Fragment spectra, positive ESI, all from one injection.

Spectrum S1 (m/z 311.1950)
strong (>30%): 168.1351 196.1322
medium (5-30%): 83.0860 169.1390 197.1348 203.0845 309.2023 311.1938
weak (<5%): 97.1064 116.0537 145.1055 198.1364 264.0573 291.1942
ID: C16H27N2O4+; most likely C16H26N2O4 as [M+H]+. No structure assigned. This scan alone may not settle the call. Eluted at 207 s.
Peak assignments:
  83.0860: C6H11+
  196.1322: C11H18NO2+
  311.1938: C16H27N2O4+ precursor

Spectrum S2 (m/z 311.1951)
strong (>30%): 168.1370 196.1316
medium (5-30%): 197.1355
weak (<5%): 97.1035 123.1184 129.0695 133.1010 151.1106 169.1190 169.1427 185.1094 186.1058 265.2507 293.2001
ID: C16H27N2O4+; most likely C16H26N2O4 as [M+H]+. No structure assigned. Eluted at 208 s.
Peak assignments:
  168.1370: C10H18NO+
  196.1316: C11H18NO2+
Candidates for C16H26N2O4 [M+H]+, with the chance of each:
  CC(C)(C)CC(=O)N1CCCC1C(=O)N1CCC(C(=O)O)C1, p=0.13
  CCCCCC(=O)N1CCCC1C(=O)N1CCCC1C(=O)O (in silico), p=0.06
  something else, p=0.81

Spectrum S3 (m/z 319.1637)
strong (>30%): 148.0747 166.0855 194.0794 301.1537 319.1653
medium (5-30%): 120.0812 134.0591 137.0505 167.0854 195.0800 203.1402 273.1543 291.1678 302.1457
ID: C17H23N2O4+; most likely C17H22N2O4 as [M+H]+. No structure assigned. Eluted at 210 s.
Peak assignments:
  120.0812: C8H10N+
  134.0591: C8H8NO+
  148.0747: C9H10NO+
  166.0855: C9H12NO2+
  167.0854: C13H11+
  194.0794: C10H12NO3+
  203.1402: C14H19O+
  291.1678: C16H23N2O3+ (loss of CO)
  301.1537: C17H21N2O3+ (loss of H2O)
  319.1653: C17H23N2O4+ precursor

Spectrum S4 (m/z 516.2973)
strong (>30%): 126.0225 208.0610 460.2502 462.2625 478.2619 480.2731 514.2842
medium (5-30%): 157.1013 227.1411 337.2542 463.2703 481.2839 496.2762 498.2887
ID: [M+H]+ of C26H45NO7S; a weak lead is Taurocholic acid, CC(CCC(=O)NCCS(=O)(=O)O)C1CCC2C3C(O)CC4CC(O)CCC4(C)C3CC(O)C12C or something close to it. Eluted at 215 s.
Peak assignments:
  126.0225: C2H8NO3S+
  157.1013: C12H13+
  227.1411: C16H19O+
  462.2625: C26H40NO4S+ (loss of 3 H2O)
  463.2703: C23H43O7S+ (loss of C3H3N)
  480.2731: C26H42NO5S+ (loss of 2 H2O)
  498.2887: C26H44NO6S+ (loss of H2O)
Candidates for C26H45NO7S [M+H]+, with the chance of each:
  taurohyocholic acid, CC(CCC(=O)NCCS(=O)(=O)O)C1CCC2C3C(O)C(O)C4CC(O)CCC4(C)C3CCC12C, p=0.08
  Taurocholic acid, CC(CCC(=O)NCCS(=O)(=O)O)C1CCC2C3C(O)CC4CC(O)CCC4(C)C3CC(O)C12C, p=0.05
  CC(CCC(=O)NCCS(=O)(=O)O)C1CCC2C3(O)CCC4CC(O)CCC4(C)C3CC(O)C12C, p=0.04
  something else, p=0.83

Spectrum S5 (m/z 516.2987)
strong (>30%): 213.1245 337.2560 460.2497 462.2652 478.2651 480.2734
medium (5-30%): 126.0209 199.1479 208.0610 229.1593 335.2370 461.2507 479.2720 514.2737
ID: C26H46NO7S+; most likely C26H45NO7S as [M+H]+. No structure assigned. Eluted at 215 s.
Peak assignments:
  126.0209: C2H8NO3S+
  199.1479: C15H19+
  213.1245: C15H17O+
  461.2507: C23H41O7S+ (loss of C3H5N)
  462.2652: C26H40NO4S+ (loss of 3 H2O)
  480.2734: C26H42NO5S+ (loss of 2 H2O)
Candidates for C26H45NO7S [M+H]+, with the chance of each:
  taurohyocholic acid, CC(CCC(=O)NCCS(=O)(=O)O)C1CCC2C3C(O)C(O)C4CC(O)CCC4(C)C3CCC12C, p=0.08
  CC(CCC(=O)NCCS(=O)(=O)O)C1CCC2C3(O)CCC4CC(O)CCC4(C)C3CC(O)C12C, p=0.06
  something else, p=0.86

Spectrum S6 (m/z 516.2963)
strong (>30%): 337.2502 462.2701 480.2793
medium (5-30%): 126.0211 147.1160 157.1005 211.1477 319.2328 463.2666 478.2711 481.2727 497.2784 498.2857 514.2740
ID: [M+H]+ of C26H45NO7S; a weak lead is Taurocholic acid, CC(CCC(=O)NCCS(=O)(=O)O)C1CCC2C3C(O)CC4CC(O)CCC4(C)C3CC(O)C12C or something close to it. Eluted at 217 s.
Peak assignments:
  126.0211: C2H8NO3S+
  147.1160: C11H15+
  157.1005: C12H13+
  211.1477: C16H19+
  337.2502: C24H33O+
  463.2666: C23H43O7S+ (loss of C3H3N)
  480.2793: C26H42NO5S+ (loss of 2 H2O)
  498.2857: C26H44NO6S+ (loss of H2O)
Candidates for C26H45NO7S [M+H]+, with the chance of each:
  taurohyocholic acid, CC(CCC(=O)NCCS(=O)(=O)O)C1CCC2C3C(O)C(O)C4CC(O)CCC4(C)C3CCC12C, p=0.08
  Taurocholic acid, CC(CCC(=O)NCCS(=O)(=O)O)C1CCC2C3C(O)CC4CC(O)CCC4(C)C3CC(O)C12C, p=0.06
  CC(CCC(=O)NCCS(=O)(=O)O)C1CCC2C3(O)CCC4CC(O)CCC4(C)C3CC(O)C12C, p=0.05
  something else, p=0.81

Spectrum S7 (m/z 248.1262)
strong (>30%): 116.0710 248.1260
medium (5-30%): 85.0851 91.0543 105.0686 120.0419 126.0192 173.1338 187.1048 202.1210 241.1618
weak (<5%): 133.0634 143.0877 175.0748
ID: [M+H]+ of C14H17NO3; best candidate, uncertain: 1-(3-phenylpropanoyl)pyrrolidine-2-carboxylic acid, O=C(O)C1CCCN1C(=O)CCc1ccccc1. Eluted at 223 s.
Peak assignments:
  91.0543: C7H7+
  105.0686: C8H9+
  116.0710: C5H10NO2+
  126.0192: C5H4NO3+
  133.0634: C9H9O+
  175.0748: C11H11O2+ (loss of C3H7NO)
  202.1210: C13H16NO+ (loss of CH2O2)
  248.1260: C14H18NO3+ precursor
Candidates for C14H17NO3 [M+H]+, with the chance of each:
  1-(3-phenylpropanoyl)pyrrolidine-2-carboxylic acid, O=C(O)C1CCCN1C(=O)CCc1ccccc1, p=0.54
  something else, p=0.46

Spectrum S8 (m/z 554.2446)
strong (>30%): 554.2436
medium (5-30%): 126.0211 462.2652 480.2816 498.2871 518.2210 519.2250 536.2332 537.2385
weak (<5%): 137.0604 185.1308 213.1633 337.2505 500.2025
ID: Precursor loses H2O to 536.2332, 2 H2O to 518.2210. Eluted at 223 s.

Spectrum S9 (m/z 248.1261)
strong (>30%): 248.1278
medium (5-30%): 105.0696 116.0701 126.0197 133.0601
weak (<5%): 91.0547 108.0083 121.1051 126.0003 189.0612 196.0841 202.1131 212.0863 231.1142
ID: C14H18NO3+; most likely C14H17NO3 as [M+H]+. No structure assigned. Eluted at 224 s.
Peak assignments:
  91.0547: C7H7+
  105.0696: C8H9+
  116.0701: C5H10NO2+
  248.1278: C14H18NO3+ precursor

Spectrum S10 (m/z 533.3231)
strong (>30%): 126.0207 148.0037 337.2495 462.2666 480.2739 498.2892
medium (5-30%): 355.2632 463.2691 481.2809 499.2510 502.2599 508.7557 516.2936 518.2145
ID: [M+NH4]+ of C26H45NO7S; a weak lead is taurohyocholic acid, CC(CCC(=O)NCCS(=O)(=O)O)C1CCC2C3C(O)C(O)C4CC(O)CCC4(C)C3CCC12C or something close to it. Eluted at 224 s.
Peak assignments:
  126.0207: C2H8NO3S+
  462.2666: C26H40NO4S+ (loss of H9NO3)
  463.2691: C23H43O7S+ (loss of C3H6N2)
  480.2739: C26H42NO5S+ (loss of 2 H2O + NH3)
  498.2892: C26H44NO6S+ (loss of H2O + NH3)
  516.2936: C26H46NO7S+ (loss of NH3)
Candidates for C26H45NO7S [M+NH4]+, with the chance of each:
  taurohyocholic acid, CC(CCC(=O)NCCS(=O)(=O)O)C1CCC2C3C(O)C(O)C4CC(O)CCC4(C)C3CCC12C, p=0.14
  something else, p=0.86

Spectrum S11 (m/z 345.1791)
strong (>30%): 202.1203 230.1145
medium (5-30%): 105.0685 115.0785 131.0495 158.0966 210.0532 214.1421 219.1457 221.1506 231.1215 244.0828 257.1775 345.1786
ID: C19H25N2O4+; most likely C19H24N2O4 as [M+H]+. No structure assigned. This scan alone may not settle the call. Eluted at 224 s.
Peak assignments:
  105.0685: C8H9+
  131.0495: C9H7O+
  158.0966: C11H12N+
  202.1203: C13H16NO+
  214.1421: C11H20NO3+
  230.1145: C14H16NO2+
  345.1786: C19H25N2O4+ precursor

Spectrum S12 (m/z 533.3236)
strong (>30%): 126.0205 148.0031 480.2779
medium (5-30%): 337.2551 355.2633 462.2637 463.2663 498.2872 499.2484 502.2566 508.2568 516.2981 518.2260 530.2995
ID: [M+NH4]+ of C26H45NO7S; a weak lead is Taurocholic acid, CC(CCC(=O)NCCS(=O)(=O)O)C1CCC2C3C(O)CC4CC(O)CCC4(C)C3CC(O)C12C or something close to it. Eluted at 225 s.
Peak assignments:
  126.0205: C2H8NO3S+
  462.2637: C26H40NO4S+ (loss of H9NO3)
  480.2779: C26H42NO5S+ (loss of 2 H2O + NH3)
  498.2872: C26H44NO6S+ (loss of H2O + NH3)
  516.2981: C26H46NO7S+ (loss of NH3)

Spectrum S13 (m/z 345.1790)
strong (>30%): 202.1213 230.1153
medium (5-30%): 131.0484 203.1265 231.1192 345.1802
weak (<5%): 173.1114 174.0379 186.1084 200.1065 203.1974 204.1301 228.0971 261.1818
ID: C19H25N2O4+; most likely C19H24N2O4 as [M+H]+. No structure assigned. Eluted at 226 s.
Peak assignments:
  131.0484: C9H7O+
  202.1213: C13H16NO+
  230.1153: C14H16NO2+
  345.1802: C19H25N2O4+ precursor
Candidates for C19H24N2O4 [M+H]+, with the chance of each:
  CC(C)C(NC(=O)C=Cc1ccccc1)C(=O)N1CCCC1C(=O)O, p=0.16
  O=C(O)C1CCCN1C(=O)C1CCCN1C(=O)CCc1ccccc1 (in silico), p=0.07
  something else, p=0.77

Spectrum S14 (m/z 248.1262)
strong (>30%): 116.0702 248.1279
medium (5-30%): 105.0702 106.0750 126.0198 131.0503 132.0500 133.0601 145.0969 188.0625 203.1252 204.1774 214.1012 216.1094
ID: C14H18NO3+; most likely C14H17NO3 as [M+H]+. No structure assigned. Eluted at 226 s.
Peak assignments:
  105.0702: C8H9+
  116.0702: C5H10NO2+
  248.1279: C14H18NO3+ precursor
Candidates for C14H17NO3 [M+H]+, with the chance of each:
  1-(3-phenylpropanoyl)pyrrolidine-2-carboxylic acid, O=C(O)C1CCCN1C(=O)CCc1ccccc1, p=0.12
  something else, p=0.88

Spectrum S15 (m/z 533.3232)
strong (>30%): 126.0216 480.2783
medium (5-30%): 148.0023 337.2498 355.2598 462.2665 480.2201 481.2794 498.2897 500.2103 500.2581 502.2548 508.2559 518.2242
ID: [M+NH4]+ of C26H45NO7S; a weak lead is taurohyocholic acid, CC(CCC(=O)NCCS(=O)(=O)O)C1CCC2C3C(O)C(O)C4CC(O)CCC4(C)C3CCC12C or something close to it. Eluted at 226 s.
Peak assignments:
  126.0216: C2H8NO3S+
  462.2665: C26H40NO4S+ (loss of H9NO3)
  480.2783: C26H42NO5S+ (loss of 2 H2O + NH3)
  498.2897: C26H44NO6S+ (loss of H2O + NH3)
Candidates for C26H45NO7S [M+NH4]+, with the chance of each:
  taurohyocholic acid, CC(CCC(=O)NCCS(=O)(=O)O)C1CCC2C3C(O)C(O)C4CC(O)CCC4(C)C3CCC12C, p=0.14
  something else, p=0.86

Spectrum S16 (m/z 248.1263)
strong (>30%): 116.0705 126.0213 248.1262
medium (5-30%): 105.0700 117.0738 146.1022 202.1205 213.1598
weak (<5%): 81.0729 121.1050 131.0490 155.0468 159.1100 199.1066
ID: C14H18NO3+; most likely C14H17NO3 as [M+H]+. No structure assigned. Eluted at 227 s.
Peak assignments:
  105.0700: C8H9+
  116.0705: C5H10NO2+
  131.0490: C9H7O+
  155.0468: C11H7O+ (loss of C3H11NO2)
  202.1205: C13H16NO+ (loss of CH2O2)
  248.1262: C14H18NO3+ precursor
Candidates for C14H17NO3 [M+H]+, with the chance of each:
  1-(3-phenylpropanoyl)pyrrolidine-2-carboxylic acid, O=C(O)C1CCCN1C(=O)CCc1ccccc1, p=0.36
  something else, p=0.64

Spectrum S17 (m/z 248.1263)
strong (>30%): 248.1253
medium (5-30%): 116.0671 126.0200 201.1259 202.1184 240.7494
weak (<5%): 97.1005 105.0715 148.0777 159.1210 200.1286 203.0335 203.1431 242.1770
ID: Best ion formula, uncertain: C14H18NO3+. This scan alone may not settle the call. Eluted at 229 s.

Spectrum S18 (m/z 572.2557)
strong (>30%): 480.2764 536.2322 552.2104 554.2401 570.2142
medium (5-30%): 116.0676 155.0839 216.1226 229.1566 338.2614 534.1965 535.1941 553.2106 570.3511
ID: Precursor loses H2O to 554.2401, 2 H2O to 536.2322. Eluted at 231 s.

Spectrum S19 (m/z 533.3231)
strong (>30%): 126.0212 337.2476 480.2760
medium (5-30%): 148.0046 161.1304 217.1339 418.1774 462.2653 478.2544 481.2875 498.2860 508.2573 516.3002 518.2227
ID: [M+NH4]+ of C26H45NO7S; a weak lead is Taurocholic acid, CC(CCC(=O)NCCS(=O)(=O)O)C1CCC2C3C(O)CC4CC(O)CCC4(C)C3CC(O)C12C or something close to it. Eluted at 232 s.
Peak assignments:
  126.0212: C2H8NO3S+
  148.0046: C4H6NO3S+
  161.1304: C12H17+
  462.2653: C26H40NO4S+ (loss of H9NO3)
  480.2760: C26H42NO5S+ (loss of 2 H2O + NH3)
  481.2875: C22H45N2O7S+ (loss of C4H4)
  498.2860: C26H44NO6S+ (loss of H2O + NH3)
  516.3002: C26H46NO7S+ (loss of NH3)

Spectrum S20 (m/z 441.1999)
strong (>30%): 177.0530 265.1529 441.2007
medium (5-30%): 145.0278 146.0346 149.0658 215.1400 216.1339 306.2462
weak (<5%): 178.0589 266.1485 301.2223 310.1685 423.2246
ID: Likely Diferuloyl putrescine, COc1cc(C=CC(=O)NCCCCNC(=O)C=Cc2ccc(O)c(OC)c2)ccc1O or a close isomer (C24H28N2O6, [M+H]+). Eluted at 233 s.
Peak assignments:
  145.0278: C9H5O2+
  177.0530: C10H9O3+
  265.1529: C14H21N2O3+
  441.2007: C24H29N2O6+ precursor
Candidates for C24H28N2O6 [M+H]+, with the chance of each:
  Diferuloyl putrescine, COc1cc(C=CC(=O)NCCCCNC(=O)C=Cc2ccc(O)c(OC)c2)ccc1O, p=0.43
  COc1ccc(C=CC(=O)NCCCCNC(=O)C=Cc2ccc(OC)c(O)c2)cc1O, p=0.08
  something else, p=0.49

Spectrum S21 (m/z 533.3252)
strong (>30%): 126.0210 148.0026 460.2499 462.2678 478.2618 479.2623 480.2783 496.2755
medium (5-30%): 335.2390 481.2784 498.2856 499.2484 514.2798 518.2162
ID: Best ion formula, uncertain: C26H49N2O7S+. Likely class: Steroids and steroid derivatives. Eluted at 234 s.
Peak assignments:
  126.0210: C2H8NO3S+
  462.2678: C26H40NO4S+ (loss of H9NO3)
  480.2783: C26H42NO5S+ (loss of 2 H2O + NH3)
  498.2856: C26H44NO6S+ (loss of H2O + NH3)
Candidates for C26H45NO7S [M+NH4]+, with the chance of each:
  CC(CCC(=O)NCCS(=O)(=O)O)C1CCC2C3(O)CCC4CC(O)CCC4(C)C3CC(O)C12C, p=0.14
  something else, p=0.86

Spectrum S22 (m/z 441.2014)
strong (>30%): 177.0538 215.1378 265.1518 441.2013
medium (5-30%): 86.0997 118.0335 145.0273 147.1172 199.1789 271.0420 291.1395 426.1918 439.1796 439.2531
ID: Likely Diferuloyl putrescine, COc1cc(C=CC(=O)NCCCCNC(=O)C=Cc2ccc(O)c(OC)c2)ccc1O or a close isomer (C24H28N2O6, [M+H]+). Eluted at 234 s.
Peak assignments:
  145.0273: C9H5O2+
  147.1172: C11H15+
  177.0538: C10H9O3+
  215.1378: C10H19N2O3+
  265.1518: C14H21N2O3+
  441.2013: C24H29N2O6+ precursor
Candidates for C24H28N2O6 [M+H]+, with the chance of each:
  Diferuloyl putrescine, COc1cc(C=CC(=O)NCCCCNC(=O)C=Cc2ccc(O)c(OC)c2)ccc1O, p=0.43
  COc1cc(C=CC(=O)N(CCCCN)C(=O)C=Cc2ccc(O)c(OC)c2)ccc1O, p=0.07
  COc1ccc(C=CC(=O)NCCCCNC(=O)C=Cc2ccc(OC)c(O)c2)cc1O, p=0.04
  something else, p=0.46

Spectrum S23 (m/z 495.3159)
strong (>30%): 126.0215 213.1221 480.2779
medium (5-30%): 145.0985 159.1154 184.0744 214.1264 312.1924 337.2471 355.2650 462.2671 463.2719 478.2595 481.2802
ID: Best ion formula, uncertain: C25H43N4O6+. Eluted at 236 s.
Peak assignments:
  159.1154: C12H15+
  184.0744: C12H10NO+
  213.1221: C10H17N2O3+
  312.1924: C15H26N3O4+
  355.2650: C18H35N4O3+

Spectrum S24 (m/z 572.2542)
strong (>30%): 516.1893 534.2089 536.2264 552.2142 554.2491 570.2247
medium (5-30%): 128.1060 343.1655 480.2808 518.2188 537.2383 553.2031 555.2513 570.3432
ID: Precursor loses 2 H2O to 536.2264, 3 H2O to 518.2188, C4H8 to 516.1893. Eluted at 237 s.

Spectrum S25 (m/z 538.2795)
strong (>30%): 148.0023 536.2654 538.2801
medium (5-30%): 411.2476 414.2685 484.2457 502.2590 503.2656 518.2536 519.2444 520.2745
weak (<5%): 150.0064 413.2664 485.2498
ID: Likely Taurocholic acid, CC(CCC(=O)NCCS(=O)(=O)O)C1CCC2C3C(O)CC4CC(O)CCC4(C)C3CC(O)C12C or a close isomer (C26H45NO7S, [M+Na]+). Eluted at 238 s.
Peak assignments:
  414.2685: C22H40NO4S+
  538.2801: C26H45NNaO7S+ precursor
Candidates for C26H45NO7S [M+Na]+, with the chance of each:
  taurohyocholic acid, CC(CCC(=O)NCCS(=O)(=O)O)C1CCC2C3C(O)C(O)C4CC(O)CCC4(C)C3CCC12C, p=0.16
  Taurocholic acid, CC(CCC(=O)NCCS(=O)(=O)O)C1CCC2C3C(O)CC4CC(O)CCC4(C)C3CC(O)C12C, p=0.12
  CC(CCC(=O)NCCS(=O)(=O)O)C1CCC2C3CC(O)C4CC(O)CCC4(C)C3CC(O)C12C, p=0.04
  CC(CCC(=O)NCCS(=O)(=O)O)C1CCC2C3C(O)CC4CC(O)CCC4(C)C3C(O)CC12C, p=0.03
  something else, p=0.65

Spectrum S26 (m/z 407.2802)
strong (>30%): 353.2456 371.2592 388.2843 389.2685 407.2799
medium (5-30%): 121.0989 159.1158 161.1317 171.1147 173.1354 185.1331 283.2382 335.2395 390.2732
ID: C24H39O5+; most likely C24H38O5 as [M+H]+. No structure assigned. Eluted at 241 s.
Peak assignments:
  121.0989: C9H13+
  159.1158: C12H15+
  161.1317: C12H17+
  171.1147: C13H15+
  185.1331: C14H17+
  283.2382: C21H31+
  353.2456: C24H33O2+ (loss of 3 H2O)
  371.2592: C24H35O3+ (loss of 2 H2O)
  389.2685: C24H37O4+ (loss of H2O)
  407.2799: C24H39O5+ precursor

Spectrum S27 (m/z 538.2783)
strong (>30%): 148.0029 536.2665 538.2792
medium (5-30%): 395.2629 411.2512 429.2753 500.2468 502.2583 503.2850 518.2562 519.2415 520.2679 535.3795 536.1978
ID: Best ion formula, uncertain: C26H45NNaO7S+. Eluted at 241 s.

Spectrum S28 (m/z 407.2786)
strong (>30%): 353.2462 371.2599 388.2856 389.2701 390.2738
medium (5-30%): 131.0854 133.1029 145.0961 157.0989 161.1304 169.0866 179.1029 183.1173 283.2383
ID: Best ion formula, uncertain: C24H39O5+. Eluted at 242 s.

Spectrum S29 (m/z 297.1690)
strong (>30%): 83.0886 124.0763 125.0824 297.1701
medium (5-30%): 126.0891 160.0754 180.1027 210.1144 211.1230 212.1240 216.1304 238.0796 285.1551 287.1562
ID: Best ion formula, uncertain: C16H25O5+. This scan alone may not settle the call. Much of the strong signal is not assigned to this ion. Eluted at 242 s.

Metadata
Organism or sample type: Mus musculus
MS platform: maXis
Study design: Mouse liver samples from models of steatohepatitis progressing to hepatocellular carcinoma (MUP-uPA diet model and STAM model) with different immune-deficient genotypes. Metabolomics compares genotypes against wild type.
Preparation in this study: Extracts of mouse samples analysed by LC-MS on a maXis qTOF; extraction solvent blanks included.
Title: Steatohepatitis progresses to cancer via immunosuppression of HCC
